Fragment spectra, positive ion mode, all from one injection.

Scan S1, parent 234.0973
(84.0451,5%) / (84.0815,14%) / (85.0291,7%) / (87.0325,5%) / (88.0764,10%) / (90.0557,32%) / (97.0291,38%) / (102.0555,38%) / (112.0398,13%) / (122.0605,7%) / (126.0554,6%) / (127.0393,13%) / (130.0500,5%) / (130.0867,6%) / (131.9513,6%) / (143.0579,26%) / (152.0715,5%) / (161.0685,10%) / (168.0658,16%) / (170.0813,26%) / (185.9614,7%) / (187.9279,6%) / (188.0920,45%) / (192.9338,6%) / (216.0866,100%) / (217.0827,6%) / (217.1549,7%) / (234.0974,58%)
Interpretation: Ion C9H16NO6+, likely [M+H-H2O]+ of C9H17NO7; structure open. Likely class: Carboxylic acids and derivatives. This scan alone may not settle the call. RT = 0.6 min.
Structure candidates for C9H17NO7 [M+H-H2O]+, most likely first: N-(1-Deoxy-1-fructosyl)alanine, CC(NCC1(O)OC(CO)C(O)C1O)C(=O)O: 0.09; CC(NC(C=O)C(O)C(O)C(O)CO)C(=O)O: 0.06; N-(1-deoxy-fructopyranos-1-yl)-alanine betaine, CC(NCC1(O)OCC(O)C(O)C1O)C(=O)O: 0.05; CC(NCC(=O)C(O)C(O)C(O)CO)C(=O)O: 0.04; other: 0.76
Peak assignments: m/z 84.0451 C4H6NO+; m/z 84.0815 C5H10N+; m/z 85.0291 C4H5O2+; m/z 88.0764 C4H10NO+; m/z 90.0557 C3H8NO2+; m/z 97.0291 C5H5O2+; m/z 102.0555 C4H8NO2+; m/z 112.0398 C5H6NO2+; m/z 122.0605 C7H8NO+; m/z 126.0554 C6H8NO2+; m/z 127.0393 C6H7O3+; m/z 130.0500 C5H8NO3+; m/z 130.0867 C6H12NO2+; m/z 152.0715 C8H10NO2+; m/z 168.0658 C8H10NO3+; m/z 170.0813 C8H12NO3+; m/z 188.0920 C8H14NO4+; m/z 234.0974 C9H16NO6+ precursor

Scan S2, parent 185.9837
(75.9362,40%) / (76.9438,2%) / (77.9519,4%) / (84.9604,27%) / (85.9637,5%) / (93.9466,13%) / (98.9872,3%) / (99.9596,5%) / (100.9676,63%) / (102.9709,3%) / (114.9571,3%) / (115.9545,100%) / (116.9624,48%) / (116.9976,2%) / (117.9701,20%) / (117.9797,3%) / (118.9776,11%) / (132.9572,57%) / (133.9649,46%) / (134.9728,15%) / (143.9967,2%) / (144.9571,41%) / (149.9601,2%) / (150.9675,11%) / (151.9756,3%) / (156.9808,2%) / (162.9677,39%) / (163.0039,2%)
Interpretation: Reads as inorganic or metal-containing ion. RT = 0.5 min

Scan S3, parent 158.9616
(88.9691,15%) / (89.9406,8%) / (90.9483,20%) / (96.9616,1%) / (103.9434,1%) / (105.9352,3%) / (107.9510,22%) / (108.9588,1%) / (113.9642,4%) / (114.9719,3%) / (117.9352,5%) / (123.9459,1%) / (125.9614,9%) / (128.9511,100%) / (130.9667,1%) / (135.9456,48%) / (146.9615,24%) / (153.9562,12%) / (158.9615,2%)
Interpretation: Reads as inorganic or metal-containing ion. RT = 0.4 min

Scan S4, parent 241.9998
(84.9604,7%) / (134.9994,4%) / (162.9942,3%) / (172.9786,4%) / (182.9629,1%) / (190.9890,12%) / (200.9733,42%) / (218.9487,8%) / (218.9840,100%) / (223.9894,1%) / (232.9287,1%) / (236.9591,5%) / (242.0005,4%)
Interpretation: Reads as inorganic or metal-containing ion. RT = 0.5 min

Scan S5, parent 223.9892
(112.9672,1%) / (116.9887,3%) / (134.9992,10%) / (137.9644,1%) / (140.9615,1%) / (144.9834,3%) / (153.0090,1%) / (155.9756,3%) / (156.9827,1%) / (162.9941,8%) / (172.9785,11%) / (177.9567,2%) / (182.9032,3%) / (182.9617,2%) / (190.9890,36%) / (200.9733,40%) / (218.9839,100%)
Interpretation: Reads as metal adduct ion. RT = 0.5 min

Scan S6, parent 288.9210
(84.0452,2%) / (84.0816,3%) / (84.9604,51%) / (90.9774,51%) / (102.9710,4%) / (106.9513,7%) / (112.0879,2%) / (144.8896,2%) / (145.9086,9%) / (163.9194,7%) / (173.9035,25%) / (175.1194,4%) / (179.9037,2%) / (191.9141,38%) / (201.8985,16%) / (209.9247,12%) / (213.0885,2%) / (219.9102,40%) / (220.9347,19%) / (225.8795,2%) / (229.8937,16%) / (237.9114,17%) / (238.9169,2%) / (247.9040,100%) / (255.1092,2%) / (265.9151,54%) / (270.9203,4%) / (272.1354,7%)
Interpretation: Reads as inorganic or metal-containing ion. RT = 0.6 min

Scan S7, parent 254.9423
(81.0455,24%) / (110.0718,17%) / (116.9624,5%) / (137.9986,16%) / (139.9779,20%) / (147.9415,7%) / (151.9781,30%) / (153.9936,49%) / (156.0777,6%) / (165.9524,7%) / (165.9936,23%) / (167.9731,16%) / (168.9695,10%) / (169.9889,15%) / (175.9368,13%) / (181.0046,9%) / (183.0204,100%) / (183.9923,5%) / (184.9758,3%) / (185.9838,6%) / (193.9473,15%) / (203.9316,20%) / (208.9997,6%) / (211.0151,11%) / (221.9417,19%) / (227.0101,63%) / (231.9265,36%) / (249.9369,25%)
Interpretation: Reads as inorganic or metal-containing ion. This scan alone may not settle the call. RT = 0.5 min

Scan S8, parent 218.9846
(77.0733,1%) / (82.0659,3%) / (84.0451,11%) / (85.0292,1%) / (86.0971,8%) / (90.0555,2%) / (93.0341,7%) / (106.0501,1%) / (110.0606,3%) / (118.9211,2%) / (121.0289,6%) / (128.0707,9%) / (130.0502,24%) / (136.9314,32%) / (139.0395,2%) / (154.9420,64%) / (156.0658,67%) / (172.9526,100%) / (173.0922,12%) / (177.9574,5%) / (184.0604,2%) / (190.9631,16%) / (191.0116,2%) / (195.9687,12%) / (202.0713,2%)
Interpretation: Reads as inorganic or metal-containing ion. This scan alone may not settle the call. RT = 0.7 min

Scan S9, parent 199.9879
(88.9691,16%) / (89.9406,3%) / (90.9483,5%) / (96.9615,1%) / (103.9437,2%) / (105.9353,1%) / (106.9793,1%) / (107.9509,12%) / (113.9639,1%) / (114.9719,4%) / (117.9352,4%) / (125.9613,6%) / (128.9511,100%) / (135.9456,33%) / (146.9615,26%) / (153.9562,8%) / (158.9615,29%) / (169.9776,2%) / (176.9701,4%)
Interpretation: Reads as inorganic or metal-containing ion. RT = 0.3 min

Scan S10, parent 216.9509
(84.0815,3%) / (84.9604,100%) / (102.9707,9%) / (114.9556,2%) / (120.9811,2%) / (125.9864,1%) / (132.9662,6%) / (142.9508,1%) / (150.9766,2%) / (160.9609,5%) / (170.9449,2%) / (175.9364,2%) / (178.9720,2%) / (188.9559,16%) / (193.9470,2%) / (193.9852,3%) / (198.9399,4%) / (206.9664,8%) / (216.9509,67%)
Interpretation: Reads as inorganic or metal-containing ion. RT = 0.5 min

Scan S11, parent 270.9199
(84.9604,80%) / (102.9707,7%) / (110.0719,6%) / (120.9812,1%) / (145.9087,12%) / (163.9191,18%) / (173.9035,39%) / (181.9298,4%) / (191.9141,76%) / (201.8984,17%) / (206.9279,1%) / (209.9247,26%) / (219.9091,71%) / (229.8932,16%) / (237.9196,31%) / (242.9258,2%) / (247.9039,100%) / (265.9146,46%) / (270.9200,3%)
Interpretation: Reads as inorganic or metal-containing ion. RT = 0.5 min

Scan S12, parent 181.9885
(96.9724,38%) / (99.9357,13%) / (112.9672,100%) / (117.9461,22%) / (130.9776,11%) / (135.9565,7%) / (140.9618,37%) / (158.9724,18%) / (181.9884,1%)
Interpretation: Reads as inorganic or metal-containing ion. RT = 0.5 min

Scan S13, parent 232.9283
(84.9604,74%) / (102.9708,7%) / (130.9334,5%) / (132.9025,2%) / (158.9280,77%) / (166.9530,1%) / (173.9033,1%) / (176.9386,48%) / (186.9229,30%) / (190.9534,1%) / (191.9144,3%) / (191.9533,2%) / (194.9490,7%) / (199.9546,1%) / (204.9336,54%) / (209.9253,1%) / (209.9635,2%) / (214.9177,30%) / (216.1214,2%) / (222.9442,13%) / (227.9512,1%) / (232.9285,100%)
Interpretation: Reads as inorganic or metal-containing ion. RT = 0.5 min

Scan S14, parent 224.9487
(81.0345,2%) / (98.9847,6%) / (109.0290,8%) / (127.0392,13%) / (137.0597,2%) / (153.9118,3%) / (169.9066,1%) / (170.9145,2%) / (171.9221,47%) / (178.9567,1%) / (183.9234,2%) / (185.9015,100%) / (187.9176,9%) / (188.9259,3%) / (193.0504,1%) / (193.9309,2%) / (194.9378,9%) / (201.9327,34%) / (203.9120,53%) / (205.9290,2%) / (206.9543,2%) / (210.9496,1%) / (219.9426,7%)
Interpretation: Reads as inorganic or metal-containing ion. RT = 0.8 min

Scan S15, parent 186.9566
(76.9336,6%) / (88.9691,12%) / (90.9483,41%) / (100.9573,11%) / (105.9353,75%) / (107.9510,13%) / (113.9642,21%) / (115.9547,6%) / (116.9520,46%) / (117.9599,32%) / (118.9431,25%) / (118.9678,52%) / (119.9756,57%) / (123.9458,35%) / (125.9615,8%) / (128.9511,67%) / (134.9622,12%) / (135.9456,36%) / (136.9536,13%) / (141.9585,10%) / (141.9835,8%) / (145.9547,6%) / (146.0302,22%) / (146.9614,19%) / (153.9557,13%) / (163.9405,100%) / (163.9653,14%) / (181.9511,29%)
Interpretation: Reads as inorganic or metal-containing ion. RT = 0.5 min

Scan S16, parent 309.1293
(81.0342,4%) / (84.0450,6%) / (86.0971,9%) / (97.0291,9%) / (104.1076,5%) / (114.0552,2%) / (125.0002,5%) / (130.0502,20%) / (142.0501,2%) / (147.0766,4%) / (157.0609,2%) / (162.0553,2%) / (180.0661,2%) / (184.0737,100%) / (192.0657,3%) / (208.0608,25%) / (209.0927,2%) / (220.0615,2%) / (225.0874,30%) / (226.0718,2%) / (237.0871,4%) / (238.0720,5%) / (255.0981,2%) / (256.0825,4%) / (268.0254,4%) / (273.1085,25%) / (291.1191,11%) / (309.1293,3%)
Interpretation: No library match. Formula: undetermined. Neutral losses: H2O to 291.1191, 2 H2O to 273.1085. Low-mass fragments fit 130.0502 C5H8NO3+, 104.1076 C5H14NO+, 97.0291 C5H5O2+, 86.0971 C5H12N+, 84.0450 C4H6NO+. RT = 0.6 min

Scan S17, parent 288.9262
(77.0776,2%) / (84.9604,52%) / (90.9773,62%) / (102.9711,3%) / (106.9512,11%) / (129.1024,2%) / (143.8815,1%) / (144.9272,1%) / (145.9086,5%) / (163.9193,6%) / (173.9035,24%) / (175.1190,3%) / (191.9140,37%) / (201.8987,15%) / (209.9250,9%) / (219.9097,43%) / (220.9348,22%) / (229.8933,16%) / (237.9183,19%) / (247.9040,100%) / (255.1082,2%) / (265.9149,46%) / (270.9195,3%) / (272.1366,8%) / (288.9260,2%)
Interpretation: Reads as inorganic or metal-containing ion. RT = 0.5 min

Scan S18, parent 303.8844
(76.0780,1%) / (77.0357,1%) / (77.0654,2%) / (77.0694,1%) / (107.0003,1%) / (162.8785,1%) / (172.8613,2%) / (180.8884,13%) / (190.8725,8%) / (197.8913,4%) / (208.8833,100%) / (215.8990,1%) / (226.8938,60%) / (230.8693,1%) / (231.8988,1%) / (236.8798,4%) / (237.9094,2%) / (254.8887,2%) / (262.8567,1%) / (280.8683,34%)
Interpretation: Reads as inorganic or metal-containing ion. RT = 0.3 min

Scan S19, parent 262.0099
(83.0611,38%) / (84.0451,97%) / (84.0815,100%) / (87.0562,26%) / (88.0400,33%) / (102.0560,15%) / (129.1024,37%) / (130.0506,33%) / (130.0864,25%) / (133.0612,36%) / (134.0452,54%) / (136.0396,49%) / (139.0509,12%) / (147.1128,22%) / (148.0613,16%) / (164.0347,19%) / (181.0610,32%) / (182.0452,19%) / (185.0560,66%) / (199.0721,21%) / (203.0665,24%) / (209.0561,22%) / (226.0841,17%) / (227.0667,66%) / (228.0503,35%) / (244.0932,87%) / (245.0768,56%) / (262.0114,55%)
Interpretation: Reads as inorganic or metal-containing ion. This scan alone may not settle the call. RT = 0.6 min

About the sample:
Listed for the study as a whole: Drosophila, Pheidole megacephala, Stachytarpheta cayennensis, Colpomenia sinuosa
Acquired on: Q Exactive
Latitude and longitude as deposited: 21.62 N, 158.01 W
Extract: methanol-water (4:1)
Method: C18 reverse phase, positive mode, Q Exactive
Material: insect
Dataset: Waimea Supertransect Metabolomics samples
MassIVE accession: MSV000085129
